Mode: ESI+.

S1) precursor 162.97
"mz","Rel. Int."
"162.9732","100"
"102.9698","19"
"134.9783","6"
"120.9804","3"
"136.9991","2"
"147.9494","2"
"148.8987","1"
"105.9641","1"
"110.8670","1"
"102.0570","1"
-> Likely inorganic or metal-containing ion. Estimated probability 0.80. Retention 32 s.

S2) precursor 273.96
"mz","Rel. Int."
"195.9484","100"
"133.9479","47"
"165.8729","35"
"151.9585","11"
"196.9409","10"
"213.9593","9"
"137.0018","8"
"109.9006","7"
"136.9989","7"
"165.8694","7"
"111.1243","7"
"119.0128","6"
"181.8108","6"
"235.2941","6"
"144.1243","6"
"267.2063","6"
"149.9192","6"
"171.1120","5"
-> Likely inorganic or metal-containing ion. Estimated probability 0.65. Retention 97 s.

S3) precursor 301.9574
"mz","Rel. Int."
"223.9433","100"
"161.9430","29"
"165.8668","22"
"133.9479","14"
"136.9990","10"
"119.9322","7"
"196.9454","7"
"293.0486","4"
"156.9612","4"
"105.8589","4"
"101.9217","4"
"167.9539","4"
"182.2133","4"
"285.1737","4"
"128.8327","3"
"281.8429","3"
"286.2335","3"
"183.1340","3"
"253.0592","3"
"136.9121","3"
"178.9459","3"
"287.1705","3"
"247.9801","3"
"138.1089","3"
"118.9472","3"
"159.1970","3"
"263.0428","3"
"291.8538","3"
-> Likely inorganic or metal-containing ion. Estimated probability 0.80. Retention 28 s.

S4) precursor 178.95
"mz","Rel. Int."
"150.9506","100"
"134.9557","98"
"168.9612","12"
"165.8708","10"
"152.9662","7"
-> Likely inorganic or metal-containing ion. Estimated probability 0.80. Retention 75 s.

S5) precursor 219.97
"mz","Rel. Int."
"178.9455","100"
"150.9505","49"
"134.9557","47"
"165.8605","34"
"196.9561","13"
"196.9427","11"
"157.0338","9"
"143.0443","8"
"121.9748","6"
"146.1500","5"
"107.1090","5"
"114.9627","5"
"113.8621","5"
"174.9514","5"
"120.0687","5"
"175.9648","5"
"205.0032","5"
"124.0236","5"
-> Likely inorganic or metal-containing ion. Estimated probability 0.80. Retention 23 s.

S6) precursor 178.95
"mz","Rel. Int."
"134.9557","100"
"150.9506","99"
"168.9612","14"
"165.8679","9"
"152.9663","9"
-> Likely inorganic or metal-containing ion. Estimated probability 0.80. Retention 80 s.

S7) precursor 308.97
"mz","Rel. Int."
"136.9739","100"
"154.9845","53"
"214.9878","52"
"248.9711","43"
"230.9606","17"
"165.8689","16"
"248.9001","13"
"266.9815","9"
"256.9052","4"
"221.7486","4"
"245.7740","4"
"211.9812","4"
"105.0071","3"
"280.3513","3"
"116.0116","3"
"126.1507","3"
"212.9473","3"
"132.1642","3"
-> Likely inorganic or metal-containing ion. Estimated probability 0.80. Retention 76 s.

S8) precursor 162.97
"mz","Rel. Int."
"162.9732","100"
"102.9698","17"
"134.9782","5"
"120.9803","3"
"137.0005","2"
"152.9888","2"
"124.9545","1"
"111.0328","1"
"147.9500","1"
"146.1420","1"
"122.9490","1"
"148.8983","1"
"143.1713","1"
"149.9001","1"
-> Likely inorganic or metal-containing ion. Estimated probability 0.80. Retention 34 s.

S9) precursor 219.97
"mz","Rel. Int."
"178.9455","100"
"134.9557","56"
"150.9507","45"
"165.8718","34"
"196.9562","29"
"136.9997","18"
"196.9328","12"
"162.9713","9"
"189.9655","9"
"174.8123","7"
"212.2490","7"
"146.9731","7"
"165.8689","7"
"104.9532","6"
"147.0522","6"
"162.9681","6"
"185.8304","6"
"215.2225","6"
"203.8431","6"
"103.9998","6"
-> Likely inorganic or metal-containing ion. Estimated probability 0.80. Retention 212 s.

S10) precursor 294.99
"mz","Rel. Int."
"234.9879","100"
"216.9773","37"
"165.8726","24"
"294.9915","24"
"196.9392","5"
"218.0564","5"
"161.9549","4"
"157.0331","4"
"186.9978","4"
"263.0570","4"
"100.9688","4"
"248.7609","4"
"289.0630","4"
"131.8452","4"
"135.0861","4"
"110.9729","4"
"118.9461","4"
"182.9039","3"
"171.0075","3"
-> Likely inorganic or metal-containing ion. Estimated probability 0.80. Retention 117 s.

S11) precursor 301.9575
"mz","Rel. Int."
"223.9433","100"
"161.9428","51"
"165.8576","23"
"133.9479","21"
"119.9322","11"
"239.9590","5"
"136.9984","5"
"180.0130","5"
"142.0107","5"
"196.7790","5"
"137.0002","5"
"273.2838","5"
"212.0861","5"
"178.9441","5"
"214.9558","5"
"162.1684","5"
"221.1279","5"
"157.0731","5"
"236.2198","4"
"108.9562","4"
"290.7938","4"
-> Likely inorganic or metal-containing ion. Estimated probability 0.65. Retention 23 s.

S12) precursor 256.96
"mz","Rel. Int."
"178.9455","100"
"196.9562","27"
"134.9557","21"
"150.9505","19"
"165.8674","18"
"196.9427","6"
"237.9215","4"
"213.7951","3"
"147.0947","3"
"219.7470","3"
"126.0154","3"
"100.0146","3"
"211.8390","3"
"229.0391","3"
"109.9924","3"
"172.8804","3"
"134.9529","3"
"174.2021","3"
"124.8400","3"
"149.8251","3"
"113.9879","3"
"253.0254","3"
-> Likely inorganic or metal-containing ion. Estimated probability 0.80. Retention 83 s.

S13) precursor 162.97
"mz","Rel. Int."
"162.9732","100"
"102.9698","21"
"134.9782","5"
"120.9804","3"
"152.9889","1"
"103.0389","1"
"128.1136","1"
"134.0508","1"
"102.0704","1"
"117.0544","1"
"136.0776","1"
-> Likely inorganic or metal-containing ion. Estimated probability 0.80. Retention 217 s.

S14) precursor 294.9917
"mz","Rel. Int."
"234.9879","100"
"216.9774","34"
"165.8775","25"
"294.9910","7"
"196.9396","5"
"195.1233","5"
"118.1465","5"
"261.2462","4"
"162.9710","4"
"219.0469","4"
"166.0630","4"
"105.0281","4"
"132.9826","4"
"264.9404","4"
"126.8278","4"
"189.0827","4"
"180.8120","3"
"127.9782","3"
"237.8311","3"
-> Likely inorganic or metal-containing ion. Estimated probability 0.80. Retention 105 s.

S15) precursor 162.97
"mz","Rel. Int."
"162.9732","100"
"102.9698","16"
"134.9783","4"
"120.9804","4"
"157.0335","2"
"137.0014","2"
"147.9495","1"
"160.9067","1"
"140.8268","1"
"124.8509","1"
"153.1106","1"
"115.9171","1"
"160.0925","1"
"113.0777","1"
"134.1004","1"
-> Likely inorganic or metal-containing ion. Estimated probability 0.80. Retention 221 s.

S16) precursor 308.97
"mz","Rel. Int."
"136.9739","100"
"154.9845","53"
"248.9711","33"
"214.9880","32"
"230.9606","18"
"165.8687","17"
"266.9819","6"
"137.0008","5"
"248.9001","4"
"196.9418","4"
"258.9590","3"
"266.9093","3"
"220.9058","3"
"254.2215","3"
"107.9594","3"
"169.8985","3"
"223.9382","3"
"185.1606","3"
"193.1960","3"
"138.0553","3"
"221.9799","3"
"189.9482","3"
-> Likely inorganic or metal-containing ion. Estimated probability 0.80. Retention 77 s.

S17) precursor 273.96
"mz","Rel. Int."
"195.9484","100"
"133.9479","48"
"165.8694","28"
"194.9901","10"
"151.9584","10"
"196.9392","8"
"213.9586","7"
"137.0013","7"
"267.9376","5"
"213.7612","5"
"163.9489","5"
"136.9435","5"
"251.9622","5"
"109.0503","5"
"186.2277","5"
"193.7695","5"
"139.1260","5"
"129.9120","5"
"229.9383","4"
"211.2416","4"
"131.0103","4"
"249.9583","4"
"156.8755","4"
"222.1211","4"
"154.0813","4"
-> Likely inorganic or metal-containing ion. Estimated probability 0.65. Retention 111 s.

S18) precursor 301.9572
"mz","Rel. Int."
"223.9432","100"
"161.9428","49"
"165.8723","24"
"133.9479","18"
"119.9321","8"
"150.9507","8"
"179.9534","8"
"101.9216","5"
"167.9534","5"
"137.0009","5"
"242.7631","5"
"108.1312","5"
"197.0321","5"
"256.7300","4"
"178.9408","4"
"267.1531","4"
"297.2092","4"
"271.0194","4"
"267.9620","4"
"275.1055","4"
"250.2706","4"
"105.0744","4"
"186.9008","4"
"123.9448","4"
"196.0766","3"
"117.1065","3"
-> Likely inorganic or metal-containing ion. Estimated probability 0.80. Retention 212 s.

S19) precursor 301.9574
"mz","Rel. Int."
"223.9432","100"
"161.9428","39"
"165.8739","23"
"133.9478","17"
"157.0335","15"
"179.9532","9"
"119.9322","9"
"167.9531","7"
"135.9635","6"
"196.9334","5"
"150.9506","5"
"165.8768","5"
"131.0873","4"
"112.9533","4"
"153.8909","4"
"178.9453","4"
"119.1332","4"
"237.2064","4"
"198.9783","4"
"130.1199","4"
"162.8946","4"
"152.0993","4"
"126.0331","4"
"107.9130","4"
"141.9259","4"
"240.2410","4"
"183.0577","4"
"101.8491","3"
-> Likely inorganic or metal-containing ion. Estimated probability 0.65. Retention 214 s.

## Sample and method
Organism or sample type: Paenibacillus larvae
Mass spectrometer: LTQ Orbitrap XL
Strain: 04-309
Method: HCD fragmentation
Dataset: Extracts and Fractions from Paenibacillus larvae
Keywords: Sevadicin, Paenilarvin, Paenibacillus larvae
